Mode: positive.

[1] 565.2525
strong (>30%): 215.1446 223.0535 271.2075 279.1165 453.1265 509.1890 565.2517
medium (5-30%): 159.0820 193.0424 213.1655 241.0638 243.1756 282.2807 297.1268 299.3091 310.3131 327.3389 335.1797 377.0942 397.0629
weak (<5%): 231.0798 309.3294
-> Ion formula probably C29H43O7P2+. Estimated probability 0.58. Eluted at 2932 s.
Assigned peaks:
565.2517 = C29H43O7P2+ (precursor)
509.1890 = C25H35O7P2+ loss of C4H8
453.1265 = C21H27O7P2+
397.0629 = C17H19O7P2+
377.0942 = C15H23O7P2+
335.1797 = C19H28O3P+
297.1268 = C15H22O4P+
279.1165 = C15H20O3P+
271.2075 = C19H27O+
243.1756 = C17H23O+
241.0638 = C11H14O4P+
231.0798 = C10H16O4P+
223.0535 = C11H12O3P+
215.1446 = C15H19O+
213.1655 = C16H21+
159.0820 = C11H11O+

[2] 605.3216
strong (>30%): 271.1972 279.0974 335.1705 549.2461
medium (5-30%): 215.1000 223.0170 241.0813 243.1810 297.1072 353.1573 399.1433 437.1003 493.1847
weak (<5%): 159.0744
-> [M+H]+ of C33H50O6P2, probably Bis (2,4-di-tert-butylphenyl) pentaerythritol diphosphite, CC(C)(C)c1ccc(OP2OCC3(CO2)COP(Oc2ccc(C(C)(C)C)cc2C(C)(C)C)OC3)c(C(C)(C)C)c1. Likely class: Benzene and substituted derivatives. This scan alone may not settle the call. Estimated probability 0.73. Eluted at 2946 s.
Chance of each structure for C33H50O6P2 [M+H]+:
Bis (2,4-di-tert-butylphenyl) pentaerythritol diphosphite, CC(C)(C)c1ccc(OP2OCC3(CO2)COP(Oc2ccc(C(C)(C)C)cc2C(C)(C)C)OC3)c(C(C)(C)C)c1 73%
none of these 27%

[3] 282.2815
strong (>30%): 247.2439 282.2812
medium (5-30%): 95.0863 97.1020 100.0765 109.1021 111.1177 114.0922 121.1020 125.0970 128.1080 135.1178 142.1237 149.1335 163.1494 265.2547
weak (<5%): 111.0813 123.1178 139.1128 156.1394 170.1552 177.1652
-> Tentatively the lipid FA 18:1 amide (C18H35NO, [M+H]+). Estimated probability 0.53. Eluted at 2931 s.
Assigned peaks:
282.2812 = C18H36NO+ (precursor)
265.2547 = C18H33O+ loss of NH3
247.2439 = C18H31+ loss of H2O + NH3
170.1552 = C10H20NO+
156.1394 = C9H18NO+
149.1335 = C11H17+
142.1237 = C8H16NO+
139.1128 = C9H15O+
135.1178 = C10H15+
128.1080 = C7H14NO+
125.0970 = C8H13O+
123.1178 = C9H15+
121.1020 = C9H13+
114.0922 = C6H12NO+
111.1177 = C8H15+
111.0813 = C7H11O+
109.1021 = C8H13+
100.0765 = C5H10NO+
97.1020 = C7H13+
95.0863 = C7H11+

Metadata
Sample origin: Mus musculus
Instrument: LTQ Orbitrap Velos
Preparation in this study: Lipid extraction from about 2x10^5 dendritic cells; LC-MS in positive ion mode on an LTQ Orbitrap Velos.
This injection: material: dendritic cells; time: 12 h; treatment: mock inoculum; method: lipidomics, positive mode, LTQ Orbitrap Velos
Study: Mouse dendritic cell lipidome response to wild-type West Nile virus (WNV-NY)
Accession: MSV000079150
